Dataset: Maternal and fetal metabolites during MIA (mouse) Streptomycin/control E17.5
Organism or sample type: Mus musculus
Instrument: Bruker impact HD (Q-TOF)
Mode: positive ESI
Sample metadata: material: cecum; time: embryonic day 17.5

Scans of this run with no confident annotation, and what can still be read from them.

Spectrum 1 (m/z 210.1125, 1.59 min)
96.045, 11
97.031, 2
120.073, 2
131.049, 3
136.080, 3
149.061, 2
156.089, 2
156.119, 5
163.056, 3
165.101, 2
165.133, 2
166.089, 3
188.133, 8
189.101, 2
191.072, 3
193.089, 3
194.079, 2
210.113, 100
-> Ion C11H16NO3+, likely [M+H]+ of C11H15NO3; structure open.

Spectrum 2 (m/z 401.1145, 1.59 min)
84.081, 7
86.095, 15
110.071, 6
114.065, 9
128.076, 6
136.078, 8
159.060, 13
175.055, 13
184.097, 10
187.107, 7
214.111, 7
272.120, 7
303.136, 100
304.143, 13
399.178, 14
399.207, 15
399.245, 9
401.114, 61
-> Best ion formula, uncertain: C13H26N2O8PS+.

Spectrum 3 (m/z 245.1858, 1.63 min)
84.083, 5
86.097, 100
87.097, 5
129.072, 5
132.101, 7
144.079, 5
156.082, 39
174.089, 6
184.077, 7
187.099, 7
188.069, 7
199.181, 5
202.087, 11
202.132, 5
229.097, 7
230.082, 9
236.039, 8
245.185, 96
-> [M+H]+ of C12H24N2O3; probably H-Ile-Leu-OH, CCC(C)C(N)C(=O)NC(CC(C)C)C(=O)O or a near isomer. Likely class: Carboxylic acids and derivatives. A better scan would help confirm this. Confidence 0.74.
Chance of each structure for C12H24N2O3 [M+H]+: Leucylleucine, CC(C)CC(N)C(=O)NC(CC(C)C)C(=O)O (0.30); H-Leu-Ile-OH, CCC(C)C(NC(=O)C(N)CC(C)C)C(=O)O (0.07); H-Ile-Leu-OH, CCC(C)C(N)C(=O)NC(CC(C)C)C(=O)O (0.05); Isoleucylisoleucine, CCC(C)C(N)C(=O)NC(C(=O)O)C(C)CC (0.03); something else (0.55)
Peak formulas, by exact mass: m/z 86.097 C5H12N+ (C7H13NO3 lost); m/z 132.101 C6H14NO2+ (C6H11NO lost); m/z 199.181 C11H23N2O+ (CH2O2 lost); m/z 245.185 C12H25N2O3+ (precursor)

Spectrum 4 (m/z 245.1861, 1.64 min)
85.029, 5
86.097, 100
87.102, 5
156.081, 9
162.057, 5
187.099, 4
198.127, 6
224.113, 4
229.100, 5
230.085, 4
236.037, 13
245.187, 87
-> Ion C12H25N2O3+, likely [M+H]+ of C12H24N2O3; structure open. Likely class: Carboxylic acids and derivatives. A better scan would help confirm this. Confidence 0.88.
Chance of each structure for C12H24N2O3 [M+H]+: Leucylleucine, CC(C)CC(N)C(=O)NC(CC(C)C)C(=O)O (0.09); H-Leu-Ile-OH, CCC(C)C(NC(=O)C(N)CC(C)C)C(=O)O (0.06); H-Ile-Leu-OH, CCC(C)C(N)C(=O)NC(CC(C)C)C(=O)O (0.04); Isoleucylisoleucine, CCC(C)C(N)C(=O)NC(C(=O)O)C(C)CC (0.03); something else (0.78)
Peak formulas, by exact mass: m/z 85.029 C4H5O2+ (C8H20N2O lost); m/z 86.097 C5H12N+ (C7H13NO3 lost); m/z 245.187 C12H25N2O3+ (precursor)

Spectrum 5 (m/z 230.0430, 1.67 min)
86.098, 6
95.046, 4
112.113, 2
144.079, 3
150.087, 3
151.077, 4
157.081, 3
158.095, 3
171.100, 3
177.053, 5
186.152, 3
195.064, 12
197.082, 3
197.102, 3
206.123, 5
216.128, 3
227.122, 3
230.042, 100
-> Best ion formula, uncertain: C10H9NNaO4+. Another ion of the same compound would help confirm this.

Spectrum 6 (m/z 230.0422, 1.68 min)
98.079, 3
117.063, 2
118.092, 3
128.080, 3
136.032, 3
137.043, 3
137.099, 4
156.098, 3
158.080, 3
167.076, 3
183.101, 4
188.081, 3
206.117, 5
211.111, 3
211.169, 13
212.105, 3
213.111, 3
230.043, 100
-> The ion is C10H9NNaO4+. Another ion of the same compound would help confirm this.

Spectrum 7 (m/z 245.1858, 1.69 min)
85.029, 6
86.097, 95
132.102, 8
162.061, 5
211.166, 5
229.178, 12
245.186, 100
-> Ion C12H25N2O3+, likely [M+H]+ of C12H24N2O3; structure open. Likely class: Carboxylic acids and derivatives. A better scan would help confirm this. Confidence 0.89.
Chance of each structure for C12H24N2O3 [M+H]+: Leucylleucine, CC(C)CC(N)C(=O)NC(CC(C)C)C(=O)O (0.09); H-Leu-Ile-OH, CCC(C)C(NC(=O)C(N)CC(C)C)C(=O)O (0.06); H-Ile-Leu-OH, CCC(C)C(N)C(=O)NC(CC(C)C)C(=O)O (0.04); Isoleucylisoleucine, CCC(C)C(N)C(=O)NC(C(=O)O)C(C)CC (0.03); something else (0.78)
Peak formulas, by exact mass: m/z 85.029 C4H5O2+ (C8H20N2O lost); m/z 86.097 C5H12N+ (C7H13NO3 lost); m/z 132.102 C6H14NO2+ (C6H11NO lost); m/z 245.186 C12H25N2O3+ (precursor)

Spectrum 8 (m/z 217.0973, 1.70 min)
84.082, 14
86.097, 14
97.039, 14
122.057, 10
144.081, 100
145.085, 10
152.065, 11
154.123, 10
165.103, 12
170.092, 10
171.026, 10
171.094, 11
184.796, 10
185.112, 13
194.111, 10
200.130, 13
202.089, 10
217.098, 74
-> Ion C12H13N2O2+, likely [M+H]+ of C12H12N2O2; structure open.

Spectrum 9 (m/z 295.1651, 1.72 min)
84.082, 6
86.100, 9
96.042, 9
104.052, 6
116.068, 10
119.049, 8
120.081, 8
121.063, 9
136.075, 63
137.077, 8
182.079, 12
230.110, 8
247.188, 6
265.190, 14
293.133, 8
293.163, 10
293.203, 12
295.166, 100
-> Ion C15H23N2O4+, likely [M+H]+ of C15H22N2O4; structure open.

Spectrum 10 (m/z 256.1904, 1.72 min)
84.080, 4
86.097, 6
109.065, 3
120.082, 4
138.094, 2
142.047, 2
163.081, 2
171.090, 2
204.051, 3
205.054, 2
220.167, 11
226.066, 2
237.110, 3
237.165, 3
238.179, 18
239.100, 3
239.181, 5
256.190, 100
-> Best ion formula, uncertain: C14H26NO3+.

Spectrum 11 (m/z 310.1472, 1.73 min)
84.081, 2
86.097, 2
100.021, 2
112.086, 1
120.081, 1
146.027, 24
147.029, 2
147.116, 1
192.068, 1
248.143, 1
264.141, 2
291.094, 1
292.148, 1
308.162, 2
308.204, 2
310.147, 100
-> Best ion formula, uncertain: C16H24NO3S+. Confidence 0.59.
Chance of each structure for C16H23NO3S [M+H]+: CCC(C)(C)c1ccc(OCC2NC(C(=O)O)CS2)cc1 (0.14); Cc1ccc(C(C)(C)C)c(OCC2NC(C(=O)O)CS2)c1 (0.05); something else (0.81)
Peak formulas, by exact mass: m/z 84.081 C5H10N+; m/z 86.097 C5H12N+; m/z 100.021 C4H6NS+; m/z 120.081 C8H10N+ (C8H14O3S lost); m/z 146.027 C5H8NO2S+ (C11H16O lost); m/z 147.116 C11H15+ (C5H9NO3S lost); m/z 264.141 C15H22NOS+ (CH2O2 lost); m/z 310.147 C16H24NO3S+ (precursor)

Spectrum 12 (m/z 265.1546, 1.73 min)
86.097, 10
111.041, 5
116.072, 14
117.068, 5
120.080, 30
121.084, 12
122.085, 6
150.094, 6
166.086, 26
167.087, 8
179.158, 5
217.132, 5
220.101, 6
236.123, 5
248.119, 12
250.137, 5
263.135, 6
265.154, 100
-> Ion C14H21N2O3+, likely [M+H]+ of C14H20N2O3; structure open.

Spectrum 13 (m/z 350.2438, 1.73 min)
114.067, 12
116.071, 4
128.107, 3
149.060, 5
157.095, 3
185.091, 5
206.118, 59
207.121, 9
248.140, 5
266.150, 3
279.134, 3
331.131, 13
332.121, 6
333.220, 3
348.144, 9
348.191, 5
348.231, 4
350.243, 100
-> Best ion formula, uncertain: C19H32N3O3+. Confidence 0.59.
Peak formulas, by exact mass: m/z 114.067 C4H8N3O+; m/z 128.107 C7H14NO+; m/z 149.060 C9H9O2+; m/z 185.091 C8H13N2O3+ (C11H19N lost); m/z 206.118 C12H16NO2+ (C7H16N2O lost); m/z 248.140 C13H18N3O2+ (C6H14O lost); m/z 266.150 C13H20N3O3+ (C6H12 lost); m/z 350.243 C19H32N3O3+ (precursor)

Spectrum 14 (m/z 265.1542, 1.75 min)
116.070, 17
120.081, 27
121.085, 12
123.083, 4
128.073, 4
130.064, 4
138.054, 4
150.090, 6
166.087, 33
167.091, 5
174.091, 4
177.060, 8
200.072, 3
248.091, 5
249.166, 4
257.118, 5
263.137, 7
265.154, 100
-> Ion C14H21N2O3+, likely [M+H]+ of C14H20N2O3; structure open. Likely class: Carboxylic acids and derivatives. Confidence 0.81.
Chance of each structure for C14H20N2O3 [M+H]+: 2-(5-aminopentanoylamino)-3-phenylpropanoic acid, NCCCCC(=O)NC(Cc1ccccc1)C(=O)O (0.21); Valylphenylalanine, CC(C)C(N)C(=O)NC(Cc1ccccc1)C(=O)O (0.05); 2-(4-aminopentanoylamino)-3-phenylpropanoic acid, CC(N)CCC(=O)NC(Cc1ccccc1)C(=O)O (0.03); something else (0.71)
Peak formulas, by exact mass: m/z 116.070 C5H10NO2+ (C9H11NO lost); m/z 120.081 C8H10N+ (C6H11NO3 lost); m/z 138.054 C7H8NO2+ (C7H13NO lost); m/z 166.087 C9H12NO2+ (C5H9NO lost); m/z 174.091 C11H12NO+ (C3H9NO2 lost); m/z 265.154 C14H21N2O3+ (precursor)

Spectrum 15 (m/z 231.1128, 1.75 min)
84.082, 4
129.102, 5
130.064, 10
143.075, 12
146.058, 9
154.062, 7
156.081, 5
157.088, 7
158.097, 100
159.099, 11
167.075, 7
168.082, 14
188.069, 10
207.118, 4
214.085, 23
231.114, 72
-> [M+H]+ of C13H14N2O2; best candidate, uncertain: Tetrahydroharman-3-carboxylic acid, CC1NC(C(=O)O)Cc2c1[nH]c1ccccc21. Likely class: Harmala alkaloids. A better scan would help confirm this. Confidence 0.70.
Chance of each structure for C13H14N2O2 [M+H]+: Tetrahydroharman-3-carboxylic acid, CC1NC(C(=O)O)Cc2c1[nH]c1ccccc21 (0.70); something else (0.30)
Peak formulas, by exact mass: m/z 130.064 C9H8N+ (C4H7NO2 lost); m/z 156.081 C11H10N+ (C2H5NO2 lost); m/z 158.097 C11H12N+ (C2H3NO2 lost); m/z 168.082 C12H10N+ (CH5NO2 lost); m/z 231.114 C13H15N2O2+ (precursor)

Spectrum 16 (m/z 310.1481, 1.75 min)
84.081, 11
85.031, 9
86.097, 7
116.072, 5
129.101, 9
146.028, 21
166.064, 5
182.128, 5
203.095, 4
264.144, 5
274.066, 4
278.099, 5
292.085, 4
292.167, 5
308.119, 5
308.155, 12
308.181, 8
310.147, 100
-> Fragments with one fitting formula: 86.097 C5H12N+. Often a marker: 86.097 (leucine or isoleucine immonium); isomers are possible. Formula: undetermined. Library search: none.

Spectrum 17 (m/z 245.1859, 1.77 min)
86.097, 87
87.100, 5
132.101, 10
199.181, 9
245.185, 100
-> [M+H]+ of C12H24N2O3; probably H-Ile-Leu-OH, CCC(C)C(N)C(=O)NC(CC(C)C)C(=O)O or a near isomer. Likely class: Carboxylic acids and derivatives. Confidence 0.79.
Chance of each structure for C12H24N2O3 [M+H]+: Leucylleucine, CC(C)CC(N)C(=O)NC(CC(C)C)C(=O)O (0.30); H-Leu-Ile-OH, CCC(C)C(NC(=O)C(N)CC(C)C)C(=O)O (0.08); H-Ile-Leu-OH, CCC(C)C(N)C(=O)NC(CC(C)C)C(=O)O (0.06); Isoleucylisoleucine, CCC(C)C(N)C(=O)NC(C(=O)O)C(C)CC (0.04); something else (0.52)
Peak formulas, by exact mass: m/z 86.097 C5H12N+ (C7H13NO3 lost); m/z 132.101 C6H14NO2+ (C6H11NO lost); m/z 199.181 C11H23N2O+ (CH2O2 lost); m/z 245.185 C12H25N2O3+ (precursor)

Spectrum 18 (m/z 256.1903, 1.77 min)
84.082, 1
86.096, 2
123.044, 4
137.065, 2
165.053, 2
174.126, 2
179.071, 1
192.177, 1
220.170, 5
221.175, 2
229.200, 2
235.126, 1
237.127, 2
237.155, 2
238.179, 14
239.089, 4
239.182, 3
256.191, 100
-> The ion is C14H26NO3+.

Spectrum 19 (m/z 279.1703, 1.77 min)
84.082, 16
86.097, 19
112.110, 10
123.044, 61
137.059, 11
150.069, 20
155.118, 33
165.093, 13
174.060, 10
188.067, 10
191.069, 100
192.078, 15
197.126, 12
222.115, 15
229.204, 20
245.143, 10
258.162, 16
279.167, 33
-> Best ion formula, uncertain: C15H23N2O3+.

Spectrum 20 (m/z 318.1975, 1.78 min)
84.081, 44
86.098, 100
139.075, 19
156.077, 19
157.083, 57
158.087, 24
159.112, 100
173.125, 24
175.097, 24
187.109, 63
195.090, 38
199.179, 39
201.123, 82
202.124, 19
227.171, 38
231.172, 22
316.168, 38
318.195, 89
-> Fragments with one fitting formula: 156.077 C6H10N3O2+, 84.081 C5H10N+. Often a marker: 84.081 (lysine or pipecolate immonium); isomers are possible. Formula: undetermined. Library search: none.

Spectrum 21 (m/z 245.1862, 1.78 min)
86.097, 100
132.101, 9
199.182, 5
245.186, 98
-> [M+H]+ of C12H24N2O3; probably H-Ile-Leu-OH, CCC(C)C(N)C(=O)NC(CC(C)C)C(=O)O or a near isomer. Likely class: Carboxylic acids and derivatives. Confidence 0.80.
Chance of each structure for C12H24N2O3 [M+H]+: Leucylleucine, CC(C)CC(N)C(=O)NC(CC(C)C)C(=O)O (0.30); H-Leu-Ile-OH, CCC(C)C(NC(=O)C(N)CC(C)C)C(=O)O (0.08); H-Ile-Leu-OH, CCC(C)C(N)C(=O)NC(CC(C)C)C(=O)O (0.06); Isoleucylisoleucine, CCC(C)C(N)C(=O)NC(C(=O)O)C(C)CC (0.04); something else (0.52)
Peak formulas, by exact mass: m/z 86.097 C5H12N+ (C7H13NO3 lost); m/z 132.101 C6H14NO2+ (C6H11NO lost); m/z 245.186 C12H25N2O3+ (precursor)

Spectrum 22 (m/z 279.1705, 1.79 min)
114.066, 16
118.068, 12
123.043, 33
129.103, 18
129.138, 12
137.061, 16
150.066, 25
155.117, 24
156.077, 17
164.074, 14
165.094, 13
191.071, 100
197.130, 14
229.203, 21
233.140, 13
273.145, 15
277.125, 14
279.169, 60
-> Best ion formula, uncertain: C15H23N2O3+.

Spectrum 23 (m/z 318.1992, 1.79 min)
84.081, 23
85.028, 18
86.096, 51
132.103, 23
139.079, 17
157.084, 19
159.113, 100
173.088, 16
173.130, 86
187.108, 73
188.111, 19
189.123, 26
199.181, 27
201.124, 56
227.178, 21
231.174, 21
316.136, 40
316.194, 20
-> Fragments with one fitting formula: 86.096 C5H12N+, 85.028 C4H5O2+, 84.081 C5H10N+. Often a marker: 86.096 (leucine or isoleucine immonium), 84.081 (lysine or pipecolate immonium); isomers are possible. Formula: undetermined. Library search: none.

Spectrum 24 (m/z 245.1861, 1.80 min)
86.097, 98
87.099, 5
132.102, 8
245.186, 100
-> Tentatively H-Leu-Ile-OH, CCC(C)C(NC(=O)C(N)CC(C)C)C(=O)O or a related isomer (C12H24N2O3, [M+H]+). Likely class: Carboxylic acids and derivatives. Confidence 0.51.
Chance of each structure for C12H24N2O3 [M+H]+: Isoleucylisoleucine, CCC(C)C(N)C(=O)NC(C(=O)O)C(C)CC (0.06); Leucylleucine, CC(C)CC(N)C(=O)NC(CC(C)C)C(=O)O (0.05); H-Leu-Ile-OH, CCC(C)C(NC(=O)C(N)CC(C)C)C(=O)O (0.05); H-Ile-Leu-OH, CCC(C)C(N)C(=O)NC(CC(C)C)C(=O)O (0.04); something else (0.80)
Peak formulas, by exact mass: m/z 86.097 C5H12N+ (C7H13NO3 lost); m/z 132.102 C6H14NO2+ (C6H11NO lost); m/z 245.186 C12H25N2O3+ (precursor)

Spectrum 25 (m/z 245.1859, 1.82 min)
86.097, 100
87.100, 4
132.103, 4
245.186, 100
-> Tentatively H-Leu-Ile-OH, CCC(C)C(NC(=O)C(N)CC(C)C)C(=O)O or a related isomer (C12H24N2O3, [M+H]+). Likely class: Carboxylic acids and derivatives. Confidence 0.52.
Chance of each structure for C12H24N2O3 [M+H]+: Isoleucylisoleucine, CCC(C)C(N)C(=O)NC(C(=O)O)C(C)CC (0.06); Leucylleucine, CC(C)CC(N)C(=O)NC(CC(C)C)C(=O)O (0.05); H-Leu-Ile-OH, CCC(C)C(NC(=O)C(N)CC(C)C)C(=O)O (0.05); H-Ile-Leu-OH, CCC(C)C(N)C(=O)NC(CC(C)C)C(=O)O (0.04); something else (0.80)
Peak formulas, by exact mass: m/z 86.097 C5H12N+ (C7H13NO3 lost); m/z 132.103 C6H14NO2+ (C6H11NO lost); m/z 245.186 C12H25N2O3+ (precursor)
